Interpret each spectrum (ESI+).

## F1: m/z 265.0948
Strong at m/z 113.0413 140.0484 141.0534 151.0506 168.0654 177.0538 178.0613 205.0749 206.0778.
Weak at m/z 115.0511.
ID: Ion formula C16H13N2O2+; adduct and structure open. A better scan would help confirm this. RT = 1.3 min

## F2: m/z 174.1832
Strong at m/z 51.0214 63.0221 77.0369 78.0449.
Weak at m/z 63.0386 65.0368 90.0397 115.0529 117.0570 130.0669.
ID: Tentative composition C10H24NO+. A better scan would help confirm this. RT = 1.4 min

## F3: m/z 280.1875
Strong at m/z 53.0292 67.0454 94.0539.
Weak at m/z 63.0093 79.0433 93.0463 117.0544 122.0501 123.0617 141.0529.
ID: Ion formula C16H26NO3+; adduct and structure open. A better scan would help confirm this. Some main peaks are unassigned, so the spectrum may be mixed. RT = 1.4 min

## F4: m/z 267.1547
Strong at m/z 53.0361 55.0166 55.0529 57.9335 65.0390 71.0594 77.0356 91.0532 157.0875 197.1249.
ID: Low-mass fragments fit 71.0594 C3H7N2+, 65.0390 C5H5+, 55.0529 C4H7+, 55.0166 C3H3O+. No formula scored well. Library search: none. RT = 1.4 min

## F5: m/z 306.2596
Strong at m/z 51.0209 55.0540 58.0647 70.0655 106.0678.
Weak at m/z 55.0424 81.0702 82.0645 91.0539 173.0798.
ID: Tentative composition C16H36NO4+. A better scan would help confirm this. RT = 1.4 min.
Peaks:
91.0539 C7H7+
82.0645 C5H8N+
81.0702 C6H9+
70.0655 C4H8N+
58.0647 C3H8N+
55.0540 C4H7+

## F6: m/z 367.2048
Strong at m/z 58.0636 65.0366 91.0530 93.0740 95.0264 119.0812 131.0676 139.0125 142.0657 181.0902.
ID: Low-mass fragments fit 139.0125 C5H3N2O3+, 58.0636 C3H8N+. No formula scored well. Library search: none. RT = 1.4 min

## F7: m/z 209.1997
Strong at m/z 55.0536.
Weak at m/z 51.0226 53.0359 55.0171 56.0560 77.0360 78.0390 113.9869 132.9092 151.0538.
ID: Ion formula C13H25N2+; adduct and structure open. A better scan would help confirm this. RT = 1.5 min.
Ranked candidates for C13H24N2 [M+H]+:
N,N'-dicyclohexylmethanimidamide, C(=NC1CCCCC1)NC1CCCCC1 13%
not listed 87%
Peaks:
55.0536 C4H7+
51.0226 C4H3+

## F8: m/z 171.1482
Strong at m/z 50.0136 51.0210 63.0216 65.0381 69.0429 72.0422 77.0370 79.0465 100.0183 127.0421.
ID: Ion formula C9H19N2O+; adduct and structure open. A better scan would help confirm this. RT = 1.6 min

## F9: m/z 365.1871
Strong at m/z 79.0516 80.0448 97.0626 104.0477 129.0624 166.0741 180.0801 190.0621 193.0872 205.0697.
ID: C22H25N2O3+; most likely C22H24N2O3 as [M+H]+. No structure assigned. A better scan would help confirm this. RT = 1.6 min.
Peaks:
180.0801 C13H10N+
104.0477 C7H6N+

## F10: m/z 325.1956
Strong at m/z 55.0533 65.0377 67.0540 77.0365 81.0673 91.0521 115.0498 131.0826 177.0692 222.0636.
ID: Low-mass fragments fit 55.0533 C4H7+. No formula scored well. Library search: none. RT = 1.6 min

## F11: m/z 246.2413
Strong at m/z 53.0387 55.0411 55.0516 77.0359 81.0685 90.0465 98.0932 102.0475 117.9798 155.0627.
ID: Tentative composition C14H32NO2+. A better scan would help confirm this. Some main peaks are unassigned, so the spectrum may be mixed. RT = 1.6 min

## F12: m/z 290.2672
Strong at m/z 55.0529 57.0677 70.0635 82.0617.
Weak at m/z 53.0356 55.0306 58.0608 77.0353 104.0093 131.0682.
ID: Tentative composition C16H36NO3+. RT = 1.7 min

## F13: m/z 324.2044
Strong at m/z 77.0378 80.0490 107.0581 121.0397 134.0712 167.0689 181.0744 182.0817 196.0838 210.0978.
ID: C20H26N3O+; most likely C20H25N3O as [M+H]+. No structure assigned. RT = 1.7 min.
Peaks:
181.0744 C12H9N2+
134.0712 C7H8N3+
121.0397 C6H5N2O+
80.0490 C5H6N+
77.0378 C6H5+

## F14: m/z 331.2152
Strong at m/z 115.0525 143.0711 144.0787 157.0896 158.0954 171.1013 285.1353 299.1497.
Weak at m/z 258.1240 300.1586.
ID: [M]+ of C23H27N2; best candidate, uncertain: CN1C(=CC2=[N+](C)c3ccccc3C2(C)C)C(C)(C)c2ccccc21. Some main peaks are unassigned, so the spectrum may be mixed. RT = 1.7 min

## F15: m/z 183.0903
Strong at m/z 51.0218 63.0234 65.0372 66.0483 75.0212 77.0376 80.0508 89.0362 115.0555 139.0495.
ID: C12H11N2+; most likely C12H10N2 as [M+H]+. No structure assigned. RT = 1.7 min.
Peaks:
80.0508 C5H6N+
77.0376 C6H5+
65.0372 C5H5+
63.0234 C5H3+
51.0218 C4H3+

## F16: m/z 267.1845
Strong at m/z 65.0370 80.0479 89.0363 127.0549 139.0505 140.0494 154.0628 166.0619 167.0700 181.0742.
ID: Probably not a sample metabolite as such: calcium adduct ion, CaC14H29NO+. RT = 1.7 min

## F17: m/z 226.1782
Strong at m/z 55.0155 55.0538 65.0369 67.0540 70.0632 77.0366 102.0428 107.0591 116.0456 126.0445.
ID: Low-mass fragments fit 55.0538 C4H7+. No formula scored well. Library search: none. RT = 1.8 min

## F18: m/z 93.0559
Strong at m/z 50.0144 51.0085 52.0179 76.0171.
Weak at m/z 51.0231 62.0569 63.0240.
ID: Precursor loses C3H6 to 51.0085. Low-mass fragments fit 52.0179 C3H2N+, 51.0231 C4H3+. No formula scored well. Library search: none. RT = 1.8 min

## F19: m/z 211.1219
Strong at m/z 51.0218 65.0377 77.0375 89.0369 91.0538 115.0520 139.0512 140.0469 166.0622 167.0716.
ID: C14H15N2+; most likely C14H14N2 as [M+H]+. No structure assigned. RT = 1.8 min

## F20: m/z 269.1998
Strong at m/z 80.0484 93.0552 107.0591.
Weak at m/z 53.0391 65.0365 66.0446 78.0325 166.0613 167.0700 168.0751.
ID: Likely 6PPD, CC(C)CC(C)Nc1ccc(Nc2ccccc2)cc1 (C18H24N2, [M+H]+). Likely class: Organonitrogen compounds. RT = 1.8 min.
Ranked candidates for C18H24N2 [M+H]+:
6PPD, CC(C)CC(C)Nc1ccc(Nc2ccccc2)cc1 88%
4-N-hexan-2-yl-1-N-phenylbenzene-1,4-diamine, CCCCC(C)Nc1ccc(Nc2ccccc2)cc1 4%
not listed 8%
Peaks:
107.0591 C6H7N2+
80.0484 C5H6N+
78.0325 C5H4N+
53.0391 C4H5+

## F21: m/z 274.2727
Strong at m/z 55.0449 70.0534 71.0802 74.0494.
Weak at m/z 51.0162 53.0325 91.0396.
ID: Ion formula C16H36NO2+; adduct and structure open. A better scan would help confirm this. Some main peaks are unassigned, so the spectrum may be mixed. RT = 1.9 min

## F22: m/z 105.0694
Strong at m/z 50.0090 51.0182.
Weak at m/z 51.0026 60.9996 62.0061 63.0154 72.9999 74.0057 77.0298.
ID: Ion formula C8H9+; adduct and structure open. Some main peaks are unassigned, so the spectrum may be mixed. RT = 1.9 min

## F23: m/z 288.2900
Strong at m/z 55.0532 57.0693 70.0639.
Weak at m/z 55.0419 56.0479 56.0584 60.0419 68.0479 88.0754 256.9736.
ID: Tentative composition C17H38NO2+. RT = 2.0 min.
Peaks:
57.0693 C4H9+
55.0532 C4H7+

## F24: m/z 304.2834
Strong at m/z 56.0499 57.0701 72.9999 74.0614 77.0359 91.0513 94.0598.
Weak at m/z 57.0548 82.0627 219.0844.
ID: Tentative composition C17H38NO3+. RT = 2.0 min.
Peaks:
74.0614 C3H8NO+
57.0701 C4H9+
56.0499 C3H6N+

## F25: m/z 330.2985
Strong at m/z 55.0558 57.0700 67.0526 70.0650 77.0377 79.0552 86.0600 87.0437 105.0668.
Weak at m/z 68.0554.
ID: Tentative composition C19H40NO3+. RT = 2.2 min.
Peaks:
87.0437 C4H7O2+
79.0552 C6H7+
77.0377 C6H5+
67.0526 C5H7+
57.0700 C4H9+

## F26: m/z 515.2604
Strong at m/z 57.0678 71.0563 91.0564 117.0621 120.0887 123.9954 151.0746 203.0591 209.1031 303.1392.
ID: Ion formula C24H44KO9+; adduct and structure open. Another ion of the same compound would help confirm this. Some main peaks are unassigned, so the spectrum may be mixed. RT = 2.2 min

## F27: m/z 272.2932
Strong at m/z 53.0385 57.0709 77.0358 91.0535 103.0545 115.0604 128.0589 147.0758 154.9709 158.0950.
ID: Tentative composition C17H38NO+. A better scan would help confirm this. Some main peaks are unassigned, so the spectrum may be mixed. RT = 2.2 min

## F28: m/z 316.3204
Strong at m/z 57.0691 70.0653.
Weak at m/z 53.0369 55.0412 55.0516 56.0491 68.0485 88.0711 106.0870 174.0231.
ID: [M+H]+ of C19H41NO2; a weak lead is 2-[2-hydroxyethyl(pentadecyl)amino]ethanol, CCCCCCCCCCCCCCCN(CCO)CCO or something close to it. Likely class: Organonitrogen compounds. RT = 2.3 min.
Ranked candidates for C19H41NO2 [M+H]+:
2-[2-hydroxyethyl(pentadecyl)amino]ethanol, CCCCCCCCCCCCCCCN(CCO)CCO 55%
not listed 45%
Peaks:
106.0870 C4H12NO2+
70.0653 C4H8N+
68.0485 C4H6N+
57.0691 C4H9+
56.0491 C3H6N+
53.0369 C4H5+

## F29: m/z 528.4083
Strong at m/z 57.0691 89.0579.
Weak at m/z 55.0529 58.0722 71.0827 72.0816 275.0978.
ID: [M+NH4]+ of C26H54O9; a weak lead is CCCCCCCCCCOCCOCCOCCOCCOCCOCCOCCOCCO or something close to it. Likely class: Organooxygen compounds. RT = 2.3 min.
Ranked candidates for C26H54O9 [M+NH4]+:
CCCCCCCCCCOCCOCCOCCOCCOCCOCCOCCOCCO 62%
not listed 38%
Peaks:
89.0579 C4H9O2+
57.0691 C4H9+
55.0529 C4H7+

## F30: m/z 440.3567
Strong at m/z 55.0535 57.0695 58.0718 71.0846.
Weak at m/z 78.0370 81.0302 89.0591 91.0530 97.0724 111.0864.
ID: C22H50NO7+; most likely C22H46O7 as [M+NH4]+. No structure assigned. Likely class: Organooxygen compounds. RT = 2.3 min.
Ranked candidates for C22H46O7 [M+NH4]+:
CCCCCCCCCCOCCOCCOCCOCCOCCOCCO 50%
not listed 50%
Peaks:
91.0530 C7H7+
89.0591 C4H9O2+
71.0846 C5H11+
57.0695 C4H9+
55.0535 C4H7+

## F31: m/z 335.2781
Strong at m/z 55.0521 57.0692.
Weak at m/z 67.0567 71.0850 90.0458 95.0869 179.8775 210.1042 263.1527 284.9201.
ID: C18H39O5+; most likely C18H38O5 as [M+H]+. No structure assigned. Likely class: Organooxygen compounds. A better scan would help confirm this. RT = 2.4 min.
Ranked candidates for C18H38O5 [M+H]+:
2-[2-[2-(2-decoxyethoxy)ethoxy]ethoxy]ethanol, CCCCCCCCCCOCCOCCOCCOCCO 42%
2-[2-[2-[2-(3-methylnonoxy)ethoxy]ethoxy]ethoxy]ethanol, CCCCCCC(C)CCOCCOCCOCCOCCO 5%
not listed 53%
Peaks:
95.0869 C7H11+
71.0850 C5H11+
57.0692 C4H9+

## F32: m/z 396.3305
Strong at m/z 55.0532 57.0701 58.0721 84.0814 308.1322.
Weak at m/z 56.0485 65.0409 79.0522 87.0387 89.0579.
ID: Tentative composition C20H46NO6+. Likely class: Organooxygen compounds. A better scan would help confirm this. RT = 2.4 min.
Peaks:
89.0579 C4H9O2+
57.0701 C4H9+
55.0532 C4H7+

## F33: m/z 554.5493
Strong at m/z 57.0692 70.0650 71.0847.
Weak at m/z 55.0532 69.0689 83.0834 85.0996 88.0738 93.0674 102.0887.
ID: Tentative composition C35H72NO3+. RT = 2.4 min.
Peaks:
85.0996 C6H13+
71.0847 C5H11+
69.0689 C5H9+
57.0692 C4H9+
55.0532 C4H7+

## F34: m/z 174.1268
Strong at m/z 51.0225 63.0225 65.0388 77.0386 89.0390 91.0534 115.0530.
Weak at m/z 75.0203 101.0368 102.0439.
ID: [M+H]+ of C12H15N; best candidate, uncertain: 2,2,4-Trimethyl-1,2-dihydroquinoline, CC1=CC(C)(C)Nc2ccccc21. RT = 2.4 min.
Ranked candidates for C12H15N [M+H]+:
2,2,4-Trimethyl-1,2-dihydroquinoline, CC1=CC(C)(C)Nc2ccccc21 55%
not listed 45%
Peaks:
115.0530 C9H7+ (loss of C3H9N)
101.0368 C8H5+ (loss of C4H11N)
91.0534 C7H7+ (loss of C5H9N)
89.0390 C7H5+ (loss of C5H11N)
77.0386 C6H5+ (loss of C6H11N)
65.0388 C5H5+
63.0225 C5H3+
51.0225 C4H3+

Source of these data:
Organism or sample type: Antarctic bacteria
Mass spectrometer: Agilent QTOF
Study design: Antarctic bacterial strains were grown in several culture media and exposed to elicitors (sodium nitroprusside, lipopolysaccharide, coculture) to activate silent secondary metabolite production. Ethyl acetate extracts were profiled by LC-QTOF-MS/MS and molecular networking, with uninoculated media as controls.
Medium: ISP4
Title: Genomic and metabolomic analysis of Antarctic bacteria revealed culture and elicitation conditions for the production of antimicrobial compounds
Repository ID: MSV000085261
